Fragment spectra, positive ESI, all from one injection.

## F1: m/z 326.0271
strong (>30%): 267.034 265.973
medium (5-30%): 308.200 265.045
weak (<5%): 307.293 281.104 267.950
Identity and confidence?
Likely inorganic or metal-containing ion. A better scan would help confirm this. Estimated probability 0.78. Eluted at 80.2 min.

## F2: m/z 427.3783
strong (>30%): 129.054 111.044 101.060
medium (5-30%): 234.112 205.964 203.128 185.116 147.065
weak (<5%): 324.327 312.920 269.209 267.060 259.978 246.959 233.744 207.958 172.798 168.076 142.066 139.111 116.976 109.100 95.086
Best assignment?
C26H51O4+; most likely C26H50O4 as [M+H]+. No structure assigned. Likely class: Fatty Acyls. Estimated probability 0.97. Eluted at 80.3 min.
Peak formulas, by exact mass: m/z 101.060 C5H9O2+; m/z 111.044 C6H7O2+; m/z 129.054 C6H9O3+; m/z 147.065 C6H11O4+; m/z 203.128 C10H19O4+
Ranked candidates for C26H50O4 [M+H]+: bis(8-methylnonyl) hexanedioate, CC(C)CCCCCCCOC(=O)CCCCC(=O)OCCCCCCCC(C)C: 21%; didecyl hexanedioate, CCCCCCCCCCOC(=O)CCCCC(=O)OCCCCCCCCCC: 8%; bis(5-methyl-2-propan-2-ylhexyl) hexanedioate, CC(C)CCC(COC(=O)CCCCC(=O)OCC(CCC(C)C)C(C)C)C(C)C: 3%; not listed: 68%

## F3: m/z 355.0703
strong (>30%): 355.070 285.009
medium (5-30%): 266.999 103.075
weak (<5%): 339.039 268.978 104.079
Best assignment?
Likely siloxane background ion. Estimated probability 0.95. Eluted at 80.4 min.

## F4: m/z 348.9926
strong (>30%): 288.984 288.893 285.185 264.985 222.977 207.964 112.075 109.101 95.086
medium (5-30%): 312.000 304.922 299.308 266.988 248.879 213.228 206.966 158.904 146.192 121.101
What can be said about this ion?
Likely inorganic or metal-containing ion. A better scan would help confirm this. Estimated probability 0.78. Eluted at 80.5 min.

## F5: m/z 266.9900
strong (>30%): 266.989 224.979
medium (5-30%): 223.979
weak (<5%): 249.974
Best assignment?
Likely inorganic or metal-containing ion. Estimated probability 0.80. Eluted at 80.6 min.

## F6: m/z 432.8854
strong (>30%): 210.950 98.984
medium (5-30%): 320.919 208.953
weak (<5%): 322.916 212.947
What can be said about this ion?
Likely inorganic or metal-containing ion. Estimated probability 0.80. Eluted at 80.7 min.

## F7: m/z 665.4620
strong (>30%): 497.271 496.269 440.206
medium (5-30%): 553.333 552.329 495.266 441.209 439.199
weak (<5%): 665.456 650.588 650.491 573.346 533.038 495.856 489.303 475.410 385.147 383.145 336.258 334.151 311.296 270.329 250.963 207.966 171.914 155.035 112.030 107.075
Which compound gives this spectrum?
Tentative composition C42H64O4P+. What was isolated is the M+2 isotope of that ion. Eluted at 80.8 min.

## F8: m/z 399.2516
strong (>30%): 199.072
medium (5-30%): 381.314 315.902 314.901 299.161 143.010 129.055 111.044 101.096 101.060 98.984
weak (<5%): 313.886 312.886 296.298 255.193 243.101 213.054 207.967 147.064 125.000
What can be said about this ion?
[M+H]+ of C18H39O7P; probably Tri(butoxyethyl)phosphate, CCCCOCCOP(=O)(OCCOCCCC)OCCOCCCC or a near isomer. Likely class: Organic phosphoric acids and derivatives. Estimated probability 0.87. Eluted at 80.8 min.
Peak formulas, by exact mass: m/z 98.984 H4O4P+; m/z 101.060 C5H9O2+; m/z 101.096 C6H13O+; m/z 111.044 C6H7O2+; m/z 129.055 C6H9O3+; m/z 143.010 C2H8O5P+; m/z 199.072 C6H16O5P+; m/z 299.161 C12H28O6P+
Ranked candidates for C18H39O7P [M+H]+: Tri(butoxyethyl)phosphate, CCCCOCCOP(=O)(OCCOCCCC)OCCOCCCC: 44%; not listed: 56%

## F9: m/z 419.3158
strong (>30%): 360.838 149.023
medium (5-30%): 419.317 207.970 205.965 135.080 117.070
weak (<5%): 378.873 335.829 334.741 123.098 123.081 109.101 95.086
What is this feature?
C26H43O4+; most likely C26H42O4 as [M+H]+. No structure assigned. Eluted at 80.8 min.

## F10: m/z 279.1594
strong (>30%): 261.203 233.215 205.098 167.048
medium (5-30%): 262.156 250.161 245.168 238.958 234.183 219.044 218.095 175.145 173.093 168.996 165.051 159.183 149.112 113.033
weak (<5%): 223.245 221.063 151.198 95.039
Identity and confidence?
The ion is C16H23O4+. A better scan would help confirm this. Some main peaks are unassigned, so the spectrum may be mixed. Eluted at 80.9 min.

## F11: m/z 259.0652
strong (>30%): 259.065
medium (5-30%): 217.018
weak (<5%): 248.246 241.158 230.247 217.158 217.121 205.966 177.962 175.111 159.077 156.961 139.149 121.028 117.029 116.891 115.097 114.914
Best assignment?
Losses from the precursor: C3H6 to 217.018. Eluted at 80.9 min.

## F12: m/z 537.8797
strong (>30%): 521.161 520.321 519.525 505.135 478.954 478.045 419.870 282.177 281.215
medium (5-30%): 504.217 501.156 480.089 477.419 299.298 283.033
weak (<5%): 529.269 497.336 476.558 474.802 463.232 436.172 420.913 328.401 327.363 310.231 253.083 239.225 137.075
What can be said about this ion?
Likely inorganic or metal-containing ion. A better scan would help confirm this. Estimated probability 0.78. Eluted at 81.0 min.

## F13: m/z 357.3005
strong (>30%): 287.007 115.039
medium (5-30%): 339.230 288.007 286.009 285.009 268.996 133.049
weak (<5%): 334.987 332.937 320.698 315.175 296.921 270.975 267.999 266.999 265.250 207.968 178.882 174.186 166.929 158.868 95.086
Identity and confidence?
C21H41O4+; most likely C21H40O4 as [M+H]+. No structure assigned. Eluted at 81.0 min.

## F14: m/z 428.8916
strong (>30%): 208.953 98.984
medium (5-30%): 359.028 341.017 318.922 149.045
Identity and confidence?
The ion is C9H16Cl6O4P+. Eluted at 81.1 min.

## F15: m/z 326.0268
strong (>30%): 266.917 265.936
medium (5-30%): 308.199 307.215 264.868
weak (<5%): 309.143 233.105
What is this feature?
Likely inorganic or metal-containing ion. A better scan would help confirm this. Estimated probability 0.78. Eluted at 81.3 min.

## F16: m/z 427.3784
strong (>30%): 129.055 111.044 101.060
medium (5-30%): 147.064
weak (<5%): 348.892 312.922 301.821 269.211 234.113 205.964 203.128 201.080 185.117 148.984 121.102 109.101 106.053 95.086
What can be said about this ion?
C26H51O4+; most likely C26H50O4 as [M+H]+. No structure assigned. Likely class: Fatty Acyls. Estimated probability 0.98. Eluted at 81.4 min.
Peak formulas, by exact mass: m/z 101.060 C5H9O2+; m/z 111.044 C6H7O2+; m/z 129.055 C6H9O3+; m/z 147.064 C6H11O4+; m/z 185.117 C10H17O3+; m/z 203.128 C10H19O4+
Ranked candidates for C26H50O4 [M+H]+: bis(8-methylnonyl) hexanedioate, CC(C)CCCCCCCOC(=O)CCCCC(=O)OCCCCCCCC(C)C: 21%; didecyl hexanedioate, CCCCCCCCCCOC(=O)CCCCC(=O)OCCCCCCCCCC: 8%; bis(5-methyl-2-propan-2-ylhexyl) hexanedioate, CC(C)CCC(COC(=O)CCCCC(=O)OCC(CCC(C)C)C(C)C)C(C)C: 3%; not listed: 68%

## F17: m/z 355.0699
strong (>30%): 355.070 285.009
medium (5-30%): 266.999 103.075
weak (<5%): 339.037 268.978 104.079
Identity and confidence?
Likely siloxane background ion. Estimated probability 0.95. Eluted at 81.5 min.

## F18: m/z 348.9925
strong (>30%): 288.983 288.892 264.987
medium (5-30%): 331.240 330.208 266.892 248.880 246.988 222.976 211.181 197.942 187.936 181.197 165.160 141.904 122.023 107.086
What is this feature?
Likely inorganic or metal-containing ion. Estimated probability 0.65. Eluted at 81.6 min.

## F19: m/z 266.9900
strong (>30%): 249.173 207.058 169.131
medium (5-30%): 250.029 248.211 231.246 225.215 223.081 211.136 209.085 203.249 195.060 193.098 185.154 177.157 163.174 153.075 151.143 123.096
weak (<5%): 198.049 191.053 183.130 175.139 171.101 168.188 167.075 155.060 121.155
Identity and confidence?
Likely inorganic or metal-containing ion. A better scan would help confirm this. Estimated probability 0.78. Eluted at 81.7 min.

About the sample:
Source: Homo sapiens
Instrument: LTQ Orbitrap Velos
Material: cultured lung cells, lipid extract
Time: 0 h
Treatment: mock infection
Extract: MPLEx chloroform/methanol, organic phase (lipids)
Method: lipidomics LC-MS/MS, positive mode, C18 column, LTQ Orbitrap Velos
Strain: Calu-3
Data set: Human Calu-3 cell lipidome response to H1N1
